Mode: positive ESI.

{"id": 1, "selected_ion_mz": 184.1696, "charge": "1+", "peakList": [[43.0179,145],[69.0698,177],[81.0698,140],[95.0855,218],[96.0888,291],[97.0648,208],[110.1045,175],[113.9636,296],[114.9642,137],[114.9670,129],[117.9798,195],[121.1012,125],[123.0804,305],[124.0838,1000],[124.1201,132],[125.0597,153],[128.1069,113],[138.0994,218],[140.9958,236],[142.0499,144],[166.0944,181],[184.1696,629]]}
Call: Tentative composition C11H22NO+. Much of the strong signal is not assigned to this ion. Elutes at 555 s.

{"id": 2, "selected_ion_mz": 385.1834, "charge": "1+", "peakList": [[83.0855,201,"C6H11+"],[95.0855,352,"C7H11+"],[97.0647,517,"C6H9O+"],[99.0440,315,"C5H7O2+"],[101.0596,257,"C5H9O2+"],[107.0854,174,"C8H11+"],[109.1011,314,"C8H13+"],[111.0804,227,"C7H11O+"],[113.0596,348,"C6H9O2+"],[121.1011,263],[123.0416,1000],[123.0804,475],[123.1168,198],[137.0572,438,"C6H10NaO2+"],[181.0834,258,"C8H14NaO3+"],[183.0627,263,"C7H12NaO4+"],[197.0784,386,"C8H14NaO4+ (C9H16O4 lost)"],[202.0777,516],[237.1096,302,"C11H18NaO4+ (C6H12O4 lost)"],[255.1203,449,"C11H20NaO5+ (C6H10O3 lost)"],[311.1465,221,"C14H24NaO6+ (C3H6O2 lost)"],[385.1837,852,"C17H30NaO8+ precursor"]]}
Call: Tentative composition C17H30NaO8+. This ion alone may not settle the call. Estimated probability 0.77. Elutes at 560 s.

{"id": 3, "selected_ion_mz": 466.2647, "charge": "1+", "peakList": [[55.0542,199,"C4H7+"],[59.0492,222,"C3H7O+"],[69.0699,223,"C5H9+"],[71.0491,213,"C4H7O+"],[73.0648,164,"C4H9O+"],[81.0699,176,"C6H9+"],[85.0648,155,"C5H9O+"],[95.0855,351,"C7H11+"],[97.0648,1000,"C6H9O+"],[99.0440,680,"C5H7O2+"],[99.0804,173,"C6H11O+"],[101.0596,340,"C5H9O2+"],[109.0647,288,"C7H9O+"],[109.1012,219,"C8H13+"],[111.0804,232,"C7H11O+"],[113.0596,606,"C6H9O2+"],[115.0753,381,"C6H11O2+"],[121.1011,170],[123.0804,449],[131.0702,197,"C6H11O3+"],[137.0961,147],[202.0777,722]]}
Call: C21H40NO10+; most likely C21H36O10 as [M+NH4]+. No structure assigned. Estimated probability 0.89. Elutes at 562 s.

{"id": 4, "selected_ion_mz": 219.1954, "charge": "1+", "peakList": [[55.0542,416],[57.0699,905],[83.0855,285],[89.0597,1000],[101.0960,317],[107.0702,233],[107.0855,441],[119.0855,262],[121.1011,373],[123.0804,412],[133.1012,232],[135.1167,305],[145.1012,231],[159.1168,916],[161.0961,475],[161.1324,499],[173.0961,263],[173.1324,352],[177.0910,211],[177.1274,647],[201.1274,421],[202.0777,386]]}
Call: Ion formula C12H27O3+; adduct and structure open. This scan alone may not settle the call. Elutes at 565 s.

{"id": 5, "selected_ion_mz": 334.1861, "peakList": [[59.0492,157,"C3H7O+"],[67.0542,163,"C5H7+"],[69.0699,306,"C5H9+"],[81.0699,290,"C6H9+"],[85.0284,146,"C4H5O2+"],[95.0855,474,"C7H11+"],[97.0648,955,"C6H9O+"],[99.0440,429,"C5H7O2+"],[101.0597,474,"C5H9O2+"],[109.0647,322,"C7H9O+"],[109.1011,309,"C8H13+"],[111.0440,145,"C6H7O2+"],[111.0804,267,"C7H11O+"],[113.0597,500,"C6H9O2+"],[115.0753,424,"C6H11O2+"],[121.1011,171],[123.0804,328],[125.0596,152,"C7H9O2+"],[131.0702,157,"C6H11O3+"],[137.0597,1000,"C8H9O2+ (C7H19NO5 lost)"],[169.0859,267,"C9H13O3+ (C6H15NO4 lost)"],[202.0777,426]]}
Call: C15H28NO7+; most likely C15H24O7 as [M+NH4]+. No structure assigned. Estimated probability 0.87. Elutes at 571 s.

{"id": 6, "selected_ion_mz": 195.1379, "charge": "1+", "peakList": [[69.0699,120,"C5H9+ (C7H10O2 lost)"],[89.0597,195],[93.0699,144,"C7H9+ (C5H10O2 lost)"],[95.0855,143,"C7H11+ (C5H8O2 lost)"],[107.0855,246,"C8H11+ (C4H8O2 lost)"],[109.0647,120,"C7H9O+ (C5H10O lost)"],[109.1011,186,"C8H13+ (C4H6O2 lost)"],[111.0804,298,"C7H11O+ (C5H8O lost)"],[119.0855,238,"C9H11+ (C3H8O2 lost)"],[121.1011,599],[135.0804,226,"C9H11O+ (C3H8O lost)"],[135.1168,297,"C10H15+ (C2H4O2 lost)"],[137.0961,1000],[138.0662,455],[149.0961,158,"C10H13O+ (C2H6O lost)"],[149.1325,235,"C11H17+ (CH2O2 lost)"],[153.0910,253,"C9H13O2+ (C3H6 lost)"],[153.1274,154,"C10H17O+ (C2H2O lost)"],[159.1168,223,"C12H15+ (2 H2O lost)"],[177.0910,113],[177.1274,346,"C12H17O+ (H2O lost)"],[195.1379,630,"C12H19O2+ precursor"]]}
Call: C12H19O2+; most likely C12H18O2 as [M+H]+. No structure assigned. Estimated probability 0.88. Elutes at 573 s.

{"id": 7, "selected_ion_mz": 476.2855, "charge": "1+", "peakList": [[57.0335,183,"C3H5O+"],[69.0699,270,"C5H9+"],[81.0699,204,"C6H9+"],[83.0855,219,"C6H11+"],[85.0648,194,"C5H9O+"],[95.0855,437,"C7H11+"],[97.0647,1000,"C6H9O+"],[99.0440,851,"C5H7O2+"],[99.0804,263,"C6H11O+"],[101.0596,405,"C5H9O2+"],[109.0647,234,"C7H9O+"],[109.1011,285,"C8H13+"],[111.0804,403,"C7H11O+"],[113.0596,752,"C6H9O2+"],[115.0753,237,"C6H11O2+"],[121.1011,248],[123.0416,290],[123.0804,602],[123.1167,199],[125.0960,186],[137.0961,219],[202.0777,571]]}
Call: Tentative composition C23H42NO9+. Estimated probability 0.55. Elutes at 573 s.

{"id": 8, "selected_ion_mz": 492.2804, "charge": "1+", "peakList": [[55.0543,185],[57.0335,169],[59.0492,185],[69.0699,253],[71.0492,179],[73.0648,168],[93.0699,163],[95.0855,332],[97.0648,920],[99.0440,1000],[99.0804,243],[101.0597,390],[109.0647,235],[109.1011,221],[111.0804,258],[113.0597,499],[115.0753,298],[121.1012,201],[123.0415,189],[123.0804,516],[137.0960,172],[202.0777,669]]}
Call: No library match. No formula scored well. By mass alone: 115.0753 C6H11O2+, 113.0597 C6H9O2+, 111.0804 C7H11O+, 109.1011 C8H13+, 109.0647 C7H9O+, 101.0597 C5H9O2+, 99.0804 C6H11O+, 99.0440 C5H7O2+, 97.0648 C6H9O+, 95.0855 C7H11+, 93.0699 C7H9+, 73.0648 C4H9O+, 71.0492 C4H7O+, 69.0699 C5H9+, 59.0492 C3H7O+, 57.0335 C3H5O+, 55.0543 C4H7+. Elutes at 575 s.

{"id": 9, "selected_ion_mz": 392.2280, "charge": "1+", "peakList": [[55.0542,233,"C4H7+"],[59.0492,226,"C3H7O+"],[69.0699,282,"C5H9+"],[81.0699,221,"C6H9+"],[83.0855,174,"C6H11+"],[95.0855,305,"C7H11+"],[97.0647,1000,"C6H9O+"],[99.0440,715,"C5H7O2+"],[99.0804,236,"C6H11O+"],[101.0596,407,"C5H9O2+"],[109.0647,278,"C7H9O+"],[109.1011,226,"C8H13+"],[111.0440,194,"C6H7O2+"],[111.0804,328,"C7H11O+"],[113.0596,681,"C6H9O2+"],[115.0753,370,"C6H11O2+"],[121.1011,203],[123.0804,427],[125.0960,168],[137.0961,186],[149.0233,224,"C8H5O3+"],[202.0777,500]]}
Call: C18H34NO8+; most likely C18H30O8 as [M+NH4]+. No structure assigned. Estimated probability 0.82. Elutes at 575 s.

{"id": 10, "selected_ion_mz": 336.2017, "charge": "1+", "peakList": [[55.0543,187,"C4H7+"],[57.0335,153,"C3H5O+"],[59.0492,184,"C3H7O+"],[69.0699,251,"C5H9+"],[81.0699,230,"C6H9+"],[83.0855,176,"C6H11+"],[95.0855,433,"C7H11+"],[97.0647,1000,"C6H9O+"],[99.0440,471,"C5H7O2+"],[99.0804,193,"C6H11O+"],[101.0597,854,"C5H9O2+"],[109.0647,332,"C7H9O+"],[109.1011,319,"C8H13+"],[111.0440,223,"C6H7O2+"],[111.0804,187,"C7H11O+"],[113.0597,304,"C6H9O2+"],[115.0753,687,"C6H11O2+"],[121.1012,163],[123.0804,701],[125.0596,279,"C7H9O2+"],[169.0859,280,"C9H13O3+ (C6H17NO4 lost)"],[202.0777,328]]}
Call: C15H30NO7+; most likely C15H26O7 as [M+NH4]+. No structure assigned. Estimated probability 0.87. Elutes at 576 s.

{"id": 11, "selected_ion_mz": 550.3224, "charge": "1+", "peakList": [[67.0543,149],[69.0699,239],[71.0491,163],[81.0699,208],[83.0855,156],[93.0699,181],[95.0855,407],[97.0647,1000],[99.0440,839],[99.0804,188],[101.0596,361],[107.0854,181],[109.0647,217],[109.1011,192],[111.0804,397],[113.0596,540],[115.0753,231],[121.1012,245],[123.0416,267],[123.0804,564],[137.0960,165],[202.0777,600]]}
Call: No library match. No formula scored well. By mass alone: 115.0753 C6H11O2+, 113.0596 C6H9O2+, 111.0804 C7H11O+, 109.1011 C8H13+, 109.0647 C7H9O+, 107.0854 C8H11+, 101.0596 C5H9O2+, 99.0804 C6H11O+, 99.0440 C5H7O2+, 97.0647 C6H9O+, 95.0855 C7H11+, 93.0699 C7H9+, 83.0855 C6H11+, 81.0699 C6H9+, 71.0491 C4H7O+, 69.0699 C5H9+, 67.0543 C5H7+. Elutes at 577 s.

{"id": 12, "selected_ion_mz": 211.1093, "charge": "1+", "peakList": [[69.0699,80,"C5H9+ (C3H11O4P lost)"],[81.0699,76,"C6H9+ (C2H11O4P lost)"],[95.0855,114,"C7H11+ (CH9O4P lost)"],[98.9841,1000,"H4O4P+ (C8H16 lost)"],[107.0855,157,"C8H11+ (H9O4P lost)"],[109.0647,138,"C7H9O+ (CH11O3P lost)"],[109.1011,150,"C8H13+ (H7O4P lost)"],[111.0804,109,"C7H11O+ (CH9O3P lost)"],[119.0855,98],[123.0804,173],[123.1168,135],[133.1012,78],[135.0804,90],[137.0961,96],[147.1168,161],[151.0754,75],[151.1117,586],[153.0910,84],[165.1274,90],[175.1117,116],[193.1223,222],[202.0777,88]]}
Call: C8H20O4P+; most likely C8H19O4P as [M+H]+. No structure assigned. Estimated probability 0.71. Elutes at 585 s.
Chance of each structure for C8H19O4P [M+H]+: Di-n-butyl phosphate, CCCCOP(=O)(O)OCCCC, p=0.08; 2-Ethylhexyl dihydrogen phosphate, CCCCC(CC)COP(=O)(O)O, p=0.05; Octyl dihydrogen phosphate, CCCCCCCCOP(=O)(O)O, p=0.04; not listed, p=0.83

{"id": 13, "selected_ion_mz": 267.1719, "charge": "1+", "peakList": [[69.0699,144,"C5H9+ (C7H19O4P lost)"],[81.0699,107,"C6H9+ (C6H19O4P lost)"],[83.0855,118,"C6H11+ (C6H17O4P lost)"],[85.0648,99,"C5H9O+ (C7H19O3P lost)"],[95.0855,220,"C7H11+ (C5H17O4P lost)"],[97.0648,103,"C6H9O+ (C6H19O3P lost)"],[98.9841,1000,"H4O4P+ (C12H24 lost)"],[107.0855,129,"C8H11+ (C4H17O4P lost)"],[109.0647,239,"C7H9O+ (C5H19O3P lost)"],[109.1011,314,"C8H13+ (C4H15O4P lost)"],[113.0596,164],[119.0855,98,"C9H11+ (C3H17O4P lost)"],[121.1011,250],[123.0804,469],[123.1167,149],[125.0961,95],[135.1168,92,"C10H15+ (C2H13O4P lost)"],[137.0961,121],[163.1117,132,"C11H15O+ (CH13O3P lost)"],[169.0859,281],[202.0777,133],[209.1172,232]]}
Call: Tentatively Tributyl phosphate, CCCCOP(=O)(OCCCC)OCCCC (C12H27O4P, [M+H]+). Class: Organic phosphoric acids and derivatives. This scan alone may not settle the call. Estimated probability 0.59. Elutes at 586 s.
Chance of each structure for C12H27O4P [M+H]+: Tributyl phosphate, CCCCOP(=O)(OCCCC)OCCCC, p=0.59; Triisobutyl phosphate, CC(C)COP(=O)(OCC(C)C)OCC(C)C, p=0.05; not listed, p=0.36

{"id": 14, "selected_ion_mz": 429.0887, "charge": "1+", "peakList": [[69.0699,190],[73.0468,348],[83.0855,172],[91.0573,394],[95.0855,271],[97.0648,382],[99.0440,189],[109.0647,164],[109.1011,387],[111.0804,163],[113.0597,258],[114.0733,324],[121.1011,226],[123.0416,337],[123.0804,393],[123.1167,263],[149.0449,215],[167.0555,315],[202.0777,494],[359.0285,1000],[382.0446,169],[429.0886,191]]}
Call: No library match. No formula scored well. By mass alone: 149.0449 C5H9O5+, 113.0597 C6H9O2+, 111.0804 C7H11O+, 109.1011 C8H13+, 109.0647 C7H9O+, 99.0440 C5H7O2+, 97.0648 C6H9O+, 95.0855 C7H11+, 83.0855 C6H11+, 69.0699 C5H9+. Elutes at 587 s.

{"id": 15, "selected_ion_mz": 384.3109, "charge": "1+", "peakList": [[57.0699,552,"C4H9+"],[67.0542,240,"C5H7+"],[69.0699,281,"C5H9+"],[81.0699,402,"C6H9+"],[83.0855,225,"C6H11+"],[93.0698,269,"C7H9+"],[95.0855,523,"C7H11+"],[97.0648,174,"C6H9O+"],[107.0855,247,"C8H11+"],[109.1011,376,"C8H13+"],[121.1011,316],[123.0416,179],[123.0804,143],[123.1168,151],[127.1117,146,"C8H15O+"],[135.1167,159,"C10H15+"],[149.1325,201,"C11H17+"],[202.0777,256],[207.1743,371,"C14H23O+ (C8H19NO3 lost)"],[223.1692,192,"C14H23O2+ (C8H19NO2 lost)"],[333.2788,1000],[350.3053,268]]}
Call: C22H42NO4+; most likely C22H38O4 as [M+NH4]+. No structure assigned. Estimated probability 0.72. Elutes at 589 s.

{"id": 16, "selected_ion_mz": 329.1570, "charge": "1+", "peakList": [[69.0699,111,"C5H9+"],[80.0233,73],[81.0699,68,"C6H9+"],[95.0468,64,"C4H8NaO+"],[95.0855,79,"C7H11+"],[97.0648,125,"C6H9O+"],[98.9842,63],[99.0441,69,"C5H7O2+"],[101.0597,86,"C5H9O2+"],[109.1011,127,"C8H13+"],[113.0597,116,"C6H9O2+"],[123.0416,236],[123.0804,94],[123.1168,65],[137.0573,244,"C6H10NaO2+ (C8H16O5 lost)"],[138.0651,72],[181.0834,143,"C8H14NaO3+ (C6H12O4 lost)"],[183.0628,322,"C7H12NaO4+ (C7H14O3 lost)"],[197.0784,230,"C8H14NaO4+ (C6H12O3 lost)"],[202.0777,190],[255.1203,521,"C11H20NaO5+ (C3H6O2 lost)"],[329.1573,1000,"C14H26NaO7+ precursor"]]}
Call: C14H26NaO7+; most likely C14H26O7 as [M+Na]+. No structure assigned. Estimated probability 0.78. Elutes at 589 s.

{"id": 17, "selected_ion_mz": 466.2649, "charge": "1+", "peakList": [[55.0543,181,"C4H7+"],[57.0335,205,"C3H5O+"],[59.0491,232,"C3H7O+"],[67.0543,157,"C5H7+"],[69.0699,292,"C5H9+"],[71.0492,200,"C4H7O+"],[95.0855,369,"C7H11+"],[97.0648,1000,"C6H9O+"],[99.0440,784,"C5H7O2+"],[99.0804,170,"C6H11O+"],[101.0596,455,"C5H9O2+"],[109.0647,239,"C7H9O+"],[109.1011,249,"C8H13+"],[111.0804,304,"C7H11O+"],[113.0597,646,"C6H9O2+"],[115.0753,315,"C6H11O2+"],[121.1011,192],[123.0804,429],[127.0753,156,"C7H11O2+"],[131.0703,206,"C6H11O3+"],[137.0961,176],[202.0777,545]]}
Call: C21H40NO10+; most likely C21H36O10 as [M+NH4]+. No structure assigned. Estimated probability 0.89. Elutes at 591 s.

{"id": 18, "selected_ion_mz": 403.1939, "charge": "1+", "peakList": [[69.0699,103,"C5H9+"],[95.0855,197,"C7H11+"],[97.0648,216,"C6H9O+"],[99.0440,128,"C5H7O2+"],[109.0648,105,"C7H9O+"],[109.1012,168,"C8H13+"],[113.0597,155,"C6H9O2+"],[121.1012,151],[123.0416,758],[123.0804,214],[137.0573,439,"C6H10NaO2+"],[181.0835,116,"C8H14NaO3+"],[183.0628,295,"C7H12NaO4+"],[197.0784,634,"C8H14NaO4+"],[202.0777,399],[211.0940,184,"C9H16NaO4+ (C8H16O5 lost)"],[255.1203,808,"C11H20NaO5+ (C6H12O4 lost)"],[271.1152,156,"C11H20NaO6+ (C6H12O3 lost)"],[283.2632,719],[284.2666,695],[329.1571,349,"C14H26NaO7+ (C3H6O2 lost)"],[403.1940,1000,"C17H32NaO9+ precursor"]]}
Call: Tentative composition C17H32NaO9+. Estimated probability 0.64. Elutes at 593 s.

{"id": 19, "selected_ion_mz": 372.3472, "charge": "1+", "peakList": [[57.0699,76,"C4H9+"],[69.0699,246,"C5H9+"],[81.0699,144,"C6H9+"],[83.0855,228,"C6H11+"],[95.0855,240,"C7H11+"],[97.0648,82,"C6H9O+"],[97.1012,178,"C7H13+"],[109.1011,458,"C8H13+"],[111.1168,87,"C8H15+"],[113.0597,87,"C6H9O2+"],[121.1011,97],[123.0804,72],[123.1168,189],[135.1168,81,"C10H15+"],[137.1325,78,"C10H17+"],[149.1324,79,"C11H17+"],[151.1481,205,"C11H19+"],[202.0777,121],[283.2632,1000,"C18H35O2+ (C4H11NO lost)"],[291.2683,87,"C20H35O+ (C2H11NO2 lost)"],[337.2738,93],[372.3474,350,"C22H46NO3+ precursor"]]}
Call: C22H46NO3+; most likely C22H42O3 as [M+NH4]+. No structure assigned. Estimated probability 0.79. Elutes at 596 s.

{"id": 20, "selected_ion_mz": 334.1860, "charge": "1+", "peakList": [[55.0542,162,"C4H7+"],[59.0491,179,"C3H7O+"],[69.0699,250,"C5H9+"],[81.0699,290,"C6H9+"],[85.0284,157,"C4H5O2+"],[93.0698,153,"C7H9+"],[95.0855,405,"C7H11+"],[97.0647,1000,"C6H9O+"],[99.0440,472,"C5H7O2+"],[99.0804,157,"C6H11O+"],[101.0596,514,"C5H9O2+"],[109.0647,390,"C7H9O+"],[109.1011,239,"C8H13+"],[111.0440,200,"C6H7O2+"],[111.0804,284,"C7H11O+"],[113.0596,566,"C6H9O2+"],[115.0753,552,"C6H11O2+"],[123.0804,307],[131.0702,193,"C6H11O3+"],[137.0960,151],[169.0858,256,"C9H13O3+ (C6H15NO4 lost)"],[202.0777,323]]}
Call: C15H28NO7+; most likely C15H24O7 as [M+NH4]+. No structure assigned. Estimated probability 0.89. Elutes at 600 s.

{"id": 21, "selected_ion_mz": 378.2123, "charge": "1+", "peakList": [[55.0542,240,"C4H7+"],[57.0335,353,"C3H5O+"],[59.0492,220,"C3H7O+"],[69.0698,204,"C5H9+"],[71.0491,220,"C4H7O+"],[73.0648,270,"C4H9O+"],[81.0699,198,"C6H9+"],[85.0648,335,"C5H9O+"],[95.0855,345,"C7H11+"],[97.0647,1000,"C6H9O+"],[99.0440,875,"C5H7O2+"],[99.0804,253,"C6H11O+"],[101.0596,430,"C5H9O2+"],[109.1011,288,"C8H13+"],[111.0804,369,"C7H11O+"],[113.0597,485,"C6H9O2+"],[115.0753,352,"C6H11O2+"],[121.1012,209],[123.0804,476],[125.0597,219,"C7H9O2+"],[141.0910,184,"C8H13O2+"],[202.0777,604]]}
Call: C17H32NO8+; most likely C17H28O8 as [M+NH4]+. No structure assigned. Estimated probability 0.86. Elutes at 601 s.
Chance of each structure for C17H28O8 [M+NH4]+: C(OCC(COCC1CO1)(COCC1CO1)COCC1CO1)C1CO1, p=0.13; not listed, p=0.87

{"id": 22, "selected_ion_mz": 385.1835, "charge": "1+", "peakList": [[69.0699,265,"C5H9+"],[81.0699,213,"C6H9+"],[83.0855,243,"C6H11+"],[95.0855,343,"C7H11+"],[97.0647,417,"C6H9O+"],[99.0440,278,"C5H7O2+"],[101.0596,204,"C5H9O2+"],[109.1011,352,"C8H13+"],[113.0596,329,"C6H9O2+"],[121.1011,255],[123.0416,990],[123.0804,450],[137.0572,451,"C6H10NaO2+"],[181.0834,291,"C8H14NaO3+"],[183.0627,318,"C7H12NaO4+"],[197.0784,362,"C8H14NaO4+ (C9H16O4 lost)"],[202.0777,521],[237.1097,406,"C11H18NaO4+ (C6H12O4 lost)"],[255.1203,558,"C11H20NaO5+ (C6H10O3 lost)"],[311.1465,232,"C14H24NaO6+ (C3H6O2 lost)"],[324.3260,508],[385.1835,1000,"C17H30NaO8+ precursor"]]}
Call: Tentative composition C17H30NaO8+. Estimated probability 0.62. Elutes at 606 s.

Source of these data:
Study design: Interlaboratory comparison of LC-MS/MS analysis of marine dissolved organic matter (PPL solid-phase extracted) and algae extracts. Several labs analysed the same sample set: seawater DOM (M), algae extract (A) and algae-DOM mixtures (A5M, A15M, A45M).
Method: laboratory 19
Run type: pooled QC
Data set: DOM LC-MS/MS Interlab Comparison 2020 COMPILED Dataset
